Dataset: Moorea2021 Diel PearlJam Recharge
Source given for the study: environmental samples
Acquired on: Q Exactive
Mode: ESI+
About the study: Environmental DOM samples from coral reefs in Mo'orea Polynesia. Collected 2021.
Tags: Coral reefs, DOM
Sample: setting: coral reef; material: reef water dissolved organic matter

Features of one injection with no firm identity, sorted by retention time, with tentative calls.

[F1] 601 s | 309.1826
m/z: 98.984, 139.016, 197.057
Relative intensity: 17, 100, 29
assignment: H4O4P+, C3H8O4P+, C6H14O5P+
ID: Best ion formula, uncertain: C14H30O5P+.

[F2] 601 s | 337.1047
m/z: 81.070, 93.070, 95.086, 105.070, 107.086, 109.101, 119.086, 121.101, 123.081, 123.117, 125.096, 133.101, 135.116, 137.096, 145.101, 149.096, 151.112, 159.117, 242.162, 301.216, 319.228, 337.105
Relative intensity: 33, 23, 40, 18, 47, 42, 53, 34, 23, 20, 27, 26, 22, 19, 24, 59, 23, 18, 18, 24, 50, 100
assignment: C6H9+, C7H9+, C7H11+, C8H9+, C8H11+, C8H13+, C9H11+, C9H13+, C8H11O+, -, C8H13O+, C10H13+, C10H15+, C9H13O+, C11H13+, C10H13O+, C10H15O+, C12H15+, -, -, -, C18H18NaO5+ precursor
ID: Best ion formula, uncertain: C18H18NaO5+.

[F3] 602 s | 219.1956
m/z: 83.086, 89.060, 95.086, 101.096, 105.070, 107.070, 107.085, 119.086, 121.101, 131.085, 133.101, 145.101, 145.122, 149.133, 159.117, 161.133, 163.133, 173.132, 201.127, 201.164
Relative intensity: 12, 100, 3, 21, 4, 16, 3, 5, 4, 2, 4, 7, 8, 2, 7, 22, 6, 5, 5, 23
assignment: C6H11+, -, -, C6H13O+, -, C4H11O3+, -, -, -, -, -, -, C8H17O2+, -, -, -, C8H19O3+, -, -, -
ID: Tentatively 1-[2-(2-butoxyethoxy)ethoxy]butane, CCCCOCCOCCOCCCC or a related isomer (C12H26O3, [M+H]+). Likely class: Organooxygen compounds.

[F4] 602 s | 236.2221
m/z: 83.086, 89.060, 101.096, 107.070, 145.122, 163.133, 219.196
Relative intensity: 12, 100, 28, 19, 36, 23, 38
assignment: C6H11+, -, C6H13O+ (*CCOCCCC), C4H11O3+, -, C8H19O3+ (*OCCOCCOCCCC), C12H27O3+
ID: [M+NH4]+ of C12H26O3, probably 1-[2-(2-butoxyethoxy)ethoxy]butane, CCCCOCCOCCOCCCC. Likely class: Organooxygen compounds.
Ranked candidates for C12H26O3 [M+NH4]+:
- 1-[2-(2-butoxyethoxy)ethoxy]butane, CCCCOCCOCCOCCCC (0.80)
- none of these (0.20)

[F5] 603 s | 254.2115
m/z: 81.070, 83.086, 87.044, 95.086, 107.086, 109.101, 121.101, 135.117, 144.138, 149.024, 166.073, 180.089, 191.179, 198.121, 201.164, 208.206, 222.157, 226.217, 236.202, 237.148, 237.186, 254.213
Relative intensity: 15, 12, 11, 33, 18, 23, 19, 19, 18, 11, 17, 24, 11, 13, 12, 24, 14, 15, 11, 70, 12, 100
assignment: C6H9+, C6H11+, C4H7O2+, C7H11+, C8H11+, C8H13+, C9H13+, C10H15+, C8H18NO+, -, -, -, C14H23+, -, C15H21+, C14H26N+, -, C14H28NO+, C15H26NO+, -, C15H25O2+, C15H28NO2+ precursor
ID: Composition C15H28NO2+; not identified further.

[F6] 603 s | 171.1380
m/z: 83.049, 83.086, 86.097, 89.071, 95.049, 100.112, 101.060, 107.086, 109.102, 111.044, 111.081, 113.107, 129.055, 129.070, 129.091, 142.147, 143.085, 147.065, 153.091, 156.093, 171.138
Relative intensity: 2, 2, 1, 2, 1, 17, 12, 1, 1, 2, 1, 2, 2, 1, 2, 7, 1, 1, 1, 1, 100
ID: Composition C10H19O2+; not identified further. May be an in-source fragment.

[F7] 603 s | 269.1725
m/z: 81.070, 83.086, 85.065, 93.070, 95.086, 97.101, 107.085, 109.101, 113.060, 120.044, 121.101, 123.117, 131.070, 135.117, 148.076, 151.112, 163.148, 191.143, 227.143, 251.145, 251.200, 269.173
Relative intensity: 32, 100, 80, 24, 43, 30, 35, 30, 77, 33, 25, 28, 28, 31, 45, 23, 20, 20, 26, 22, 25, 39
assignment: C6H9+, C6H11+, C5H9O+, C7H9+, C7H11+, C7H13+, C8H11+, C8H13+, C6H9O2+, -, C9H13+, C9H15+, C6H11O3+, C10H15+, -, C10H15O+, C12H19+, C13H19O+, -, -, -, C13H26NaO4+ precursor
ID: Best ion formula, uncertain: C13H26NaO4+.

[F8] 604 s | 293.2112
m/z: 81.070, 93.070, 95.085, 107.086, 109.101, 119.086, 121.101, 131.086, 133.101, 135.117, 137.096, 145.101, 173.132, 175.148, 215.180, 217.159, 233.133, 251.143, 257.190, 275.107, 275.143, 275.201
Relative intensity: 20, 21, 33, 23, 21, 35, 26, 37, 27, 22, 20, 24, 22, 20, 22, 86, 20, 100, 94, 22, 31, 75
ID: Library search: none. No confident formula. Neutral losses: H2O to 275.201, 2 H2O to 257.190. Fragments with one fitting formula: 173.132 C13H17+, 145.101 C11H13+, 137.096 C9H13O+, 135.117 C10H15+, 133.101 C10H13+, 131.086 C10H11+, 121.101 C9H13+, 119.086 C9H11+, 109.101 C8H13+, 107.086 C8H11+, 95.085 C7H11+, 93.070 C7H9+, 81.070 C6H9+.

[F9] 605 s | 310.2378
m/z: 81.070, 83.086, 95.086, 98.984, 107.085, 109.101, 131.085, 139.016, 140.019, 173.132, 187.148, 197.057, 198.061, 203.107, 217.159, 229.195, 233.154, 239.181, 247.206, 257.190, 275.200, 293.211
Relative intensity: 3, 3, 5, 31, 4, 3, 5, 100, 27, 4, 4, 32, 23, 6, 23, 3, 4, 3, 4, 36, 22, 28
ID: Likely formula C18H28O3 ([M+NH4]+, ion C18H32NO3+). Much of the strong signal is not assigned to this ion.

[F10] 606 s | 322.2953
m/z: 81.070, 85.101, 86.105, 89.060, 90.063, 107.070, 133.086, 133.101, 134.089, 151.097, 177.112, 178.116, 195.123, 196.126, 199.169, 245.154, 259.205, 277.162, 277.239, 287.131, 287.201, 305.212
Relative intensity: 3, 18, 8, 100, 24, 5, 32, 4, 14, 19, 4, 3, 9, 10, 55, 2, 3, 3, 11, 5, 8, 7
assignment: -, C6H13+, -, -, -, C4H11O3+, -, C10H13+, -, C6H15O4+, -, -, -, -, -, -, -, -, -, -, -, -
ID: Best ion formula, uncertain: C17H40NO4+.
Ranked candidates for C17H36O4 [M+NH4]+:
- 2-[2-(2-undecoxyethoxy)ethoxy]ethanol, CCCCCCCCCCCOCCOCCOCCO (0.17)
- none of these (0.83)

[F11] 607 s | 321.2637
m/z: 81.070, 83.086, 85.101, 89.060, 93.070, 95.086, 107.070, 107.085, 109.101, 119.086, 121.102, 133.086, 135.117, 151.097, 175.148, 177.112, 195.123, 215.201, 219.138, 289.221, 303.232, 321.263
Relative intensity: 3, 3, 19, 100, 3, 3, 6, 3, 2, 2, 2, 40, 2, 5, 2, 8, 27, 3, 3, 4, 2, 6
assignment: -, -, C6H13+, -, -, -, C4H11O3+, -, -, -, -, -, -, C6H15O4+, -, -, C8H19O5+, -, -, -, -, C17H37O5+ precursor
ID: Tentatively 2-[2-[2-(2-nonoxyethoxy)ethoxy]ethoxy]ethanol, CCCCCCCCCOCCOCCOCCOCCO or a related isomer (C17H36O5, [M+H]+). Likely class: Organooxygen compounds.
Ranked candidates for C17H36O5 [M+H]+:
- 2-[2-[2-(2-nonoxyethoxy)ethoxy]ethoxy]ethanol, CCCCCCCCCOCCOCCOCCOCCO (0.20)
- none of these (0.80)

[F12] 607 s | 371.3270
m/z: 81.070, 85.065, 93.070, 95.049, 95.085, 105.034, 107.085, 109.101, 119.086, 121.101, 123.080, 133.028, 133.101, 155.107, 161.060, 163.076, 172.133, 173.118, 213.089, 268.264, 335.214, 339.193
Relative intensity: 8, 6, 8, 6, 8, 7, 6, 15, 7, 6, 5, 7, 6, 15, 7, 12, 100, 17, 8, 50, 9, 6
assignment: C6H9+, C5H9O+, C7H9+, C6H7O+, C7H11+, C7H5O+, C8H11+, C8H13+, C9H11+, C9H13+, C8H11O+, -, C10H13+, C9H15O2+, -, C10H11O2+, C9H18NO2+, C9H17O3+, -, C17H34NO+, -, -
ID: Best ion formula, uncertain: C21H43N2O3+. This scan alone may not settle the call.

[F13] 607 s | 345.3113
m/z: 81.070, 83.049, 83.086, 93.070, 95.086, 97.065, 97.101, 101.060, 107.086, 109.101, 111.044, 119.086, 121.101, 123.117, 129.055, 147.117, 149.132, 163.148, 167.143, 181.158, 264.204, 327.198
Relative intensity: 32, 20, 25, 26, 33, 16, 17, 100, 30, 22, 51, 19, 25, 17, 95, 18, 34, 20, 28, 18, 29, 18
assignment: C6H9+, C5H7O+, C6H11+, C7H9+, C7H11+, C6H9O+, C7H13+, C5H9O2+, C8H11+, C8H13+, C6H7O2+, C9H11+, C9H13+, C9H15+, C6H9O3+, C11H15+, C11H17+, C12H19+, C11H19O+, C12H21O+, -, -
ID: Best ion formula, uncertain: C19H41N2O3+. This ion alone may not settle the call.

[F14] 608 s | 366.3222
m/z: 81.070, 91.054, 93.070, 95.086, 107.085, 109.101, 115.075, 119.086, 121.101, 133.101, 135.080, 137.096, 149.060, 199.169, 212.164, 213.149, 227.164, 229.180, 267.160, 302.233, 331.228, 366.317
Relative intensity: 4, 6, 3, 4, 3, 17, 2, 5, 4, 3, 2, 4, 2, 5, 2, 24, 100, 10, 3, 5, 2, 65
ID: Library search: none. No confident formula. Fragments with one fitting formula: 109.101 C8H13+, 91.054 C7H7+.

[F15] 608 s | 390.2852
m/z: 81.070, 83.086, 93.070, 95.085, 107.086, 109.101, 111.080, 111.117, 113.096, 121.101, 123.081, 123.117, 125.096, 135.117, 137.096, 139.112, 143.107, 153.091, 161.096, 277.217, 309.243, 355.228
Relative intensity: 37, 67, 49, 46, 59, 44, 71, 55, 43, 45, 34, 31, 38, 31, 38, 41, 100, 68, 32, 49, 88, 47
assignment: C6H9+, C6H11+, C7H9+, C7H11+, C8H11+, C8H13+, C7H11O+, C8H15+, C7H13O+, C9H13+, C8H11O+, C9H15+, C8H13O+, C10H15+, C9H13O+, C9H15O+, C8H15O2+, C9H13O2+, C11H13O+, C18H29O2+, C19H33O3+, -
ID: Likely formula C20H36O6 ([M+NH4]+, ion C20H40NO6+). This scan alone may not settle the call.

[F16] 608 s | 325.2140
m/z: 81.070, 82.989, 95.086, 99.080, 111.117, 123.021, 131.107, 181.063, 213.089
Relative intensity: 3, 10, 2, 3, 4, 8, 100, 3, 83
assignment: -, H4O3P+, -, -, -, C3H8O3P+, C7H15O2+, -, C7H18O5P+
ID: Best ion formula, uncertain: C15H34O5P+.

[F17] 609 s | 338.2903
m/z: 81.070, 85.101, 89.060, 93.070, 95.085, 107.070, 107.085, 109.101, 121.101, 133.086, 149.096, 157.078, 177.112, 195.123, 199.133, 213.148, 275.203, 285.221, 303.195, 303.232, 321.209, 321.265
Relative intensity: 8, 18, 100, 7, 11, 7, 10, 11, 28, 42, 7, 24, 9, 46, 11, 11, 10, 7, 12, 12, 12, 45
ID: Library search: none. No confident formula. Fragments with one fitting formula: 133.086 C6H13O3+, 121.101 C9H13+, 109.101 C8H13+, 107.085 C8H11+, 107.070 C4H11O3+, 95.085 C7H11+, 93.070 C7H9+, 89.060 C4H9O2+, 85.101 C6H13+, 81.070 C6H9+.

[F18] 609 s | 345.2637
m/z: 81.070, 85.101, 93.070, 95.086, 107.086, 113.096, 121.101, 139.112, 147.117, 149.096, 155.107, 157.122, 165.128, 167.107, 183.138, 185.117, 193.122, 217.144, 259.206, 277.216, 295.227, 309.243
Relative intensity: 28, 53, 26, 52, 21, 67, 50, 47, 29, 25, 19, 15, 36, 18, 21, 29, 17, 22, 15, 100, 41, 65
assignment: C6H9+, C6H13+, C7H9+, C7H11+, C8H11+, C7H13O+, C9H13+, C9H15O+, C11H15+, C10H13O+, C9H15O2+, C9H17O2+, C11H17O+, C10H15O2+, C11H19O2+, C10H17O3+, -, C11H21O4+, C18H27O+, C18H29O2+, C18H31O3+, C19H33O3+
ID: A weak lead: FA 18:1;O3 methyl ester, C19H36O5, [M+H]+.

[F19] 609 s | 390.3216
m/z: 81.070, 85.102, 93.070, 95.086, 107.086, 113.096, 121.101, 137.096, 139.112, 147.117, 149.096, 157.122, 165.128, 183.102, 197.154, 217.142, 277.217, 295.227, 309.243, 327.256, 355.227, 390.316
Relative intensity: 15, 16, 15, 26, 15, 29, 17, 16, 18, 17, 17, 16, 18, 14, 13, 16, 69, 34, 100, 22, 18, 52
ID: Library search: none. Formula candidates: C21H44NO5+, score 0.75. If C21H44NO5+: assigned ions: 309.243 C19H33O3+, 295.227 C18H31O3+, 277.217 C18H29O2+, 197.154 C12H21O2+, 183.102 C10H15O3+, 165.128 C11H17O+, 157.122 C9H17O2+, 149.096 C10H13O+, 147.117 C11H15+, 139.112 C9H15O+, 137.096 C9H13O+, 121.101 C9H13+, 113.096 C7H13O+, 107.086 C8H11+, 95.086 C7H11+, 93.070 C7H9+, 85.102 C6H13+, 81.070 C6H9+.

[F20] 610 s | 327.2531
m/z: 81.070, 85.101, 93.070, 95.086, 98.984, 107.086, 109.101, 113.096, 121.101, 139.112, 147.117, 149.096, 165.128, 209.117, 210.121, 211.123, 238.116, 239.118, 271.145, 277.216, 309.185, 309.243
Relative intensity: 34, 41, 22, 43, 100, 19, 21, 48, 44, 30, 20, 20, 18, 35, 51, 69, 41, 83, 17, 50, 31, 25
assignment: C6H9+, C6H13+, C7H9+, C7H11+, -, C8H11+, C8H13+, C7H13O+, C9H13+, C9H15O+, C11H15+, C10H13O+, C11H17O+, -, -, -, -, -, -, C18H29O2+, -, C19H33O3+
ID: Likely formula C19H34O4 ([M+H]+, ion C19H35O4+). This scan alone may not settle the call.

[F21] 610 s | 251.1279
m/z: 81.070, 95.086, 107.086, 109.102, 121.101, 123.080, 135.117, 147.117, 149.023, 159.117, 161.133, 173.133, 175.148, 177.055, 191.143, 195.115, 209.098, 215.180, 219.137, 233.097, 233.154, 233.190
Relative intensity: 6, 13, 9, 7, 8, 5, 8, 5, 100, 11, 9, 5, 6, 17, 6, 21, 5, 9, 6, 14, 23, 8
assignment: C6H9+, C7H11+, C8H11+, C8H13+, C9H13+, C8H11O+, C10H15+, C11H15+, C8H5O3+, C12H15+, C12H17+, C13H17+, -, C10H9O3+, -, -, -, -, -, -, -, -
ID: Best ion formula, uncertain: C14H19O4+. May be an in-source fragment.

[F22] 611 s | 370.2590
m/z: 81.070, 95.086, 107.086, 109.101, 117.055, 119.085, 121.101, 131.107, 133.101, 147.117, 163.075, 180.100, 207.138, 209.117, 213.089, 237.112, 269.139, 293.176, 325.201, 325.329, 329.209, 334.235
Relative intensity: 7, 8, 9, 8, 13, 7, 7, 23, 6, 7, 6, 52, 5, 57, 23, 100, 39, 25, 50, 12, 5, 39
assignment: C6H9+, C7H11+, C8H11+, C8H13+, C5H9O3+, C9H11+, C9H13+, C7H15O2+, C10H13+, C11H15+, C10H11O2+, -, C13H19O2+, C12H17O3+, -, -, C14H21O5+, C17H25O4+, C18H29O5+, -, -, -
ID: Best ion formula, uncertain: C20H36NO5+. This scan alone may not settle the call.
